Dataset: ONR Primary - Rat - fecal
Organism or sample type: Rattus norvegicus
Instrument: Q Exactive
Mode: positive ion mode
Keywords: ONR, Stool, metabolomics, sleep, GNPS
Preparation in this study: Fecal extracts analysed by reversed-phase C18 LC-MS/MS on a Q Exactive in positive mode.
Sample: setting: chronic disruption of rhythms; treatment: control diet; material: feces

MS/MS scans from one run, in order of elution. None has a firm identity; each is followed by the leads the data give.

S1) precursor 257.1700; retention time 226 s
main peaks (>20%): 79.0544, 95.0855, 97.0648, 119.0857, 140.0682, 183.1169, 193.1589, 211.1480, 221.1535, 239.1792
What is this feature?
Low-mass fragments fit 97.0648 C6H9O+, 95.0855 C7H11+, 79.0544 C6H7+.

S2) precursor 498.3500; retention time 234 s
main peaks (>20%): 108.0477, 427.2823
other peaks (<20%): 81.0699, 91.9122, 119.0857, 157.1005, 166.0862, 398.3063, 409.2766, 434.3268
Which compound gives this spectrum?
Low-mass fragments fit 119.0857 C9H11+, 81.0699 C6H9+.

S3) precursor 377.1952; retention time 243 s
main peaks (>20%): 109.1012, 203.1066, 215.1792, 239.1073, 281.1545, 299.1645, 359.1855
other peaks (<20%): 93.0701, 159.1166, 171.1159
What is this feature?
Precursor loses H2O to 359.1855. Low-mass fragments fit 159.1166 C12H15+, 109.1012 C8H13+, 93.0701 C7H9+.

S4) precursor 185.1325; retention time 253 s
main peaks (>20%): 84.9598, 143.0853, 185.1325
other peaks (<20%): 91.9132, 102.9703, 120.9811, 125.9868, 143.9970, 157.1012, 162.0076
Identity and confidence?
The ion is C14H17+. A better scan would help confirm this.

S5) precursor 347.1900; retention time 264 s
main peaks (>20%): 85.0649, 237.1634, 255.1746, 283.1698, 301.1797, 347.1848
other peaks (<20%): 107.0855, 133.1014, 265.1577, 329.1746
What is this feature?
Low-mass fragments fit 133.1014 C10H13+, 107.0855 C8H11+, 85.0649 C5H9O+.

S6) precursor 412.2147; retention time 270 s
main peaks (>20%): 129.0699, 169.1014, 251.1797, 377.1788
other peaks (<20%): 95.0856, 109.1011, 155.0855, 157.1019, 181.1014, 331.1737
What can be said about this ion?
C21H34NO5S+; most likely C21H30O5S as [M+NH4]+. No structure assigned. (p = 0.78).
Annotated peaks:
- 95.0856 = C7H11+
- 109.1011 = C8H13+
- 129.0699 = C10H9+
- 155.0855 = C12H11+
- 157.1019 = C12H13+
- 169.1014 = C13H13+
- 181.1014 = C14H13+
- 251.1797 = C19H23+
- 331.1737 = C20H27O2S+ (loss of CH7NO3)
- 377.1788 = C21H29O4S+ (loss of H2O + NH3)

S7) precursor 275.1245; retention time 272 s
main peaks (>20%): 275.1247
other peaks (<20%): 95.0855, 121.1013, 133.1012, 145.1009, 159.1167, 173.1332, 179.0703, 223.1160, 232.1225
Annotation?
Ion formula probably C14H20NaO4+. Another ion of the same compound would help confirm this. (p = 0.88).
Annotated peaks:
- 95.0855 = C7H11+
- 121.1013 = C9H13+
- 133.1012 = C10H13+
- 145.1009 = C11H13+
- 159.1167 = C12H15+
- 173.1332 = C13H17+
- 179.0703 = C10H11O3+ (loss of C4H9NaO)
- 275.1247 = C14H20NaO4+ (precursor)

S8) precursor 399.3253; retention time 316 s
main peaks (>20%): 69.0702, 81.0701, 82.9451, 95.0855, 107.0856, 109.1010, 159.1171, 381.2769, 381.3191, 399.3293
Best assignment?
Low-mass fragments fit 159.1171 C12H15+, 109.1010 C8H13+, 107.0856 C8H11+, 95.0855 C7H11+, 81.0701 C6H9+, 69.0702 C5H9+.

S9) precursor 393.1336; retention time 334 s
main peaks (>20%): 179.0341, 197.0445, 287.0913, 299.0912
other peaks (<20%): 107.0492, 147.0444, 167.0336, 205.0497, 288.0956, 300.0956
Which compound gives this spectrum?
Tentatively methylphelligrin A, COc1cc2c(c(O)c1Cc1ccccc1O)C(=O)CC(c1ccc(O)cc1)O2 or a related isomer (C23H20O6, [M+H]+). (p = 0.52).
Annotated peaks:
- 107.0492 = C7H7O+
- 147.0444 = C9H7O2+
- 167.0336 = C8H7O4+
- 179.0341 = C9H7O4+
- 197.0445 = C9H9O5+
- 205.0497 = C11H9O4+
- 287.0913 = C16H15O5+
- 299.0912 = C17H15O5+ (loss of C6H6O)
Candidates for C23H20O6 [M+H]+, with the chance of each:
- COc1cc(O)c(Cc2ccccc2O)c(O)c1C(=O)C=Cc1ccc(O)cc1, p=17%
- methylphelligrin A, COc1cc2c(c(O)c1Cc1ccccc1O)C(=O)CC(c1ccc(O)cc1)O2, p=14%
- Methylphelligrin B, COc1cc(O)c2c(c1Cc1ccccc1O)OC(c1ccc(O)cc1)CC2=O, p=11%
- COc1cc(O)c(Cc2ccccc2O)c2c1C(=O)CC(c1ccc(O)cc1)O2 (in silico), p=10%
- other, p=48%

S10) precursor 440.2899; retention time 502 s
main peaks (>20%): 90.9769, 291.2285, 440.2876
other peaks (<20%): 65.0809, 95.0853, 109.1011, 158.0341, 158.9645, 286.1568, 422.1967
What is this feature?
Low-mass fragments fit 109.1011 C8H13+, 95.0853 C7H11+.

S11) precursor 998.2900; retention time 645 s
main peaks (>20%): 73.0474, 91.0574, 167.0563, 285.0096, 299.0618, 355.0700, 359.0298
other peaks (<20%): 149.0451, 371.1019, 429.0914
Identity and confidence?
Likely siloxane background ion. (p = 0.95)

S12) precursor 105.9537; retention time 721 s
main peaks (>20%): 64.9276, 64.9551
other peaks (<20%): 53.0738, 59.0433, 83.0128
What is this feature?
Likely inorganic or metal-containing ion. (p = 0.80)
